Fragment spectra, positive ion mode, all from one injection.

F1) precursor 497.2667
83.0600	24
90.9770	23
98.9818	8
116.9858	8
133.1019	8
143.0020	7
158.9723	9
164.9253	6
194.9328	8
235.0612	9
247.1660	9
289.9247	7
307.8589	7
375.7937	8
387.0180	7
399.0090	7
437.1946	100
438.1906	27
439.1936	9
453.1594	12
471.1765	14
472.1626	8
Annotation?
Low-mass fragments fit 133.1019 C10H13+, 83.0600 C4H7N2+. No formula scored well. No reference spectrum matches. RT = 5.5 min

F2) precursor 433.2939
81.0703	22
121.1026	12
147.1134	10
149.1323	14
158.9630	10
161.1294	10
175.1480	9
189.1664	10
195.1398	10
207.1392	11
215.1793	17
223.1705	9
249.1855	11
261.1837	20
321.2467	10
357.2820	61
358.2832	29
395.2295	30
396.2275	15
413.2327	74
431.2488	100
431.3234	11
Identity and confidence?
Tentative composition C24H42NaO5+. This ion alone may not settle the call. RT = 6.0 min

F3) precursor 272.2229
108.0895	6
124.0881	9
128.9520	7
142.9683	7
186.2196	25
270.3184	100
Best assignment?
Tentative composition C15H30NO3+. This scan alone may not settle the call. Much of the strong signal is not assigned to this ion. RT = 6.2 min

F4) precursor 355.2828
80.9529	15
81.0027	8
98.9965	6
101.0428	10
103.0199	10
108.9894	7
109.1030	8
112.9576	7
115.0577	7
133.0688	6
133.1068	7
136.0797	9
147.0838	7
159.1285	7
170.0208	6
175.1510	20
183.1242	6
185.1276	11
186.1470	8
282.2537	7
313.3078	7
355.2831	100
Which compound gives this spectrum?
Tentative composition C21H39O4+. This scan alone may not settle the call. RT = 6.7 min

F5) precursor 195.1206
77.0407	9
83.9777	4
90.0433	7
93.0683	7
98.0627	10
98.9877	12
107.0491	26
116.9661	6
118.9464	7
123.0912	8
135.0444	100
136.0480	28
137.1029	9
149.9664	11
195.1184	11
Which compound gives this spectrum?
Ion formula C11H16NO2+; adduct and structure open. What was isolated is the M+1 isotope of that ion. Confidence 0.96. RT = 5.6 min

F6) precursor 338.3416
79.0543	24	C6H7+
81.0706	36	C6H9+
83.0873	100
86.0614	21
93.0702	34	C7H9+
95.0869	61
97.0671	22
97.1019	86	C7H13+
100.0762	45	C5H10NO+
107.0854	46	C8H11+
109.1022	26
111.0815	28
111.1173	54	C8H15+
114.0917	21	C6H12NO+
121.1006	43	C9H13+
125.0958	34	C8H13O+
128.1078	27	C7H14NO+
135.1169	66	C10H15+
139.1121	36	C9H15O+ loss of C13H29N
149.1301	20
303.3020	30
338.3394	42	precursor
Which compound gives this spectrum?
Ion formula C22H44NO+; adduct and structure open. Confidence 1.00. RT = 6.4 min

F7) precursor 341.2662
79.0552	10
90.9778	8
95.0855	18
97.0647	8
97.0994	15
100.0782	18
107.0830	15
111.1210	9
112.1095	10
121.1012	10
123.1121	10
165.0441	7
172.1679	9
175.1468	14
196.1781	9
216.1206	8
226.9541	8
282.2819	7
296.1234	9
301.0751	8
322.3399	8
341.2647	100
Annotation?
Low-mass fragments fit 121.1012 C9H13+, 95.0855 C7H11+. No formula scored well. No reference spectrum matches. RT = 6.7 min

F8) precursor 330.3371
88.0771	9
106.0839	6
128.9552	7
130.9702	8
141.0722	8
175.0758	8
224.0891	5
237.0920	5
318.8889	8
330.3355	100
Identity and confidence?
Tentative composition C20H44NO2+. RT = 5.8 min

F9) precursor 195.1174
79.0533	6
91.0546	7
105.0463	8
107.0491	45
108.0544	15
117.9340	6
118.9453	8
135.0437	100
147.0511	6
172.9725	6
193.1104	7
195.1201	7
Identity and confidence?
Low-mass fragments fit 91.0546 C7H7+, 79.0533 C6H7+. No formula scored well. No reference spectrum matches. RT = 5.3 min

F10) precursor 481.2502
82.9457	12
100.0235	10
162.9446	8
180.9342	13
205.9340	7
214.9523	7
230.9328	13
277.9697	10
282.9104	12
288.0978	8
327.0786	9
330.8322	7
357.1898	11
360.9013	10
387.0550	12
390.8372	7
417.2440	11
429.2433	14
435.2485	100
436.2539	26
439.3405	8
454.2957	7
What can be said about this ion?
Tentative formulas, best first: C28H37N2O3S+ 0.12. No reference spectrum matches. RT = 5.7 min

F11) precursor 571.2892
154.9982	6
161.0139	6
187.0165	5
222.9027	5
251.1282	5	C14H19O4+
264.9230	6
270.0583	8
284.9374	4
290.8649	5
291.9348	12
296.8874	5
334.9286	6
399.8448	10
407.8761	6
418.9773	4
425.0312	9
437.1940	100	C26H29O6+ loss of C6H14O3
438.1954	43
439.1966	10
451.2509	3
488.7199	5
489.1330	7
Which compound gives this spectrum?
Tentative composition C32H43O9+. This scan alone may not settle the call. Confidence 0.71. RT = 5.5 min

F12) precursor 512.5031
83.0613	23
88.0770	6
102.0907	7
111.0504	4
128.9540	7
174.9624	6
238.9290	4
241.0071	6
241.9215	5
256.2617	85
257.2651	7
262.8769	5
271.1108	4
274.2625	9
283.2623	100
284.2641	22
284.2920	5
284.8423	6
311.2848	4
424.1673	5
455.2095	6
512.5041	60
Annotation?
Ion formula C32H66NO3+; adduct and structure open. This scan alone may not settle the call. RT = 6.7 min

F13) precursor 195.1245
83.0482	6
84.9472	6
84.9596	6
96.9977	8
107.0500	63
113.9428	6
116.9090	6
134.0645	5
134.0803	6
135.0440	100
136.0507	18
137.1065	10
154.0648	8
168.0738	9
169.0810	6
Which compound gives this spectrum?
Mass differences fit C3H9N to 136.0507. Low-mass fragments fit 137.1065 C8H13N2+. No formula scored well. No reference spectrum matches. RT = 5.2 min

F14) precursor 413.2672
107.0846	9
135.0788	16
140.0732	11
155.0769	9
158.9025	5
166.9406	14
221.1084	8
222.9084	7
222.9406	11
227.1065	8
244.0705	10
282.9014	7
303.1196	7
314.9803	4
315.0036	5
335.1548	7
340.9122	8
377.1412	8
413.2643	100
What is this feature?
Tentative composition C24H38NaO4+. This scan alone may not settle the call. RT = 5.5 min

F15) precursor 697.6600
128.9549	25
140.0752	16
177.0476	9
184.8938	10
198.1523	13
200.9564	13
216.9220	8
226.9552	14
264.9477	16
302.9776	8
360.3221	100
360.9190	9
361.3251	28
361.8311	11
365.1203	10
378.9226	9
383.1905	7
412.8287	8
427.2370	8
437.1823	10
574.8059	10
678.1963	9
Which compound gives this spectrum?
Tentative composition C44H86N2NaO2+. This scan alone may not settle the call. Much of the strong signal is not assigned to this ion. RT = 6.4 min

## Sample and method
Organism: Parabacteroides merdae
MS platform: maXis
Extract: methanol
Strain: Parabacteroides merdae CL09T00C40
Time: 72 h anaerobic incubation
Material: bacterial culture
Method: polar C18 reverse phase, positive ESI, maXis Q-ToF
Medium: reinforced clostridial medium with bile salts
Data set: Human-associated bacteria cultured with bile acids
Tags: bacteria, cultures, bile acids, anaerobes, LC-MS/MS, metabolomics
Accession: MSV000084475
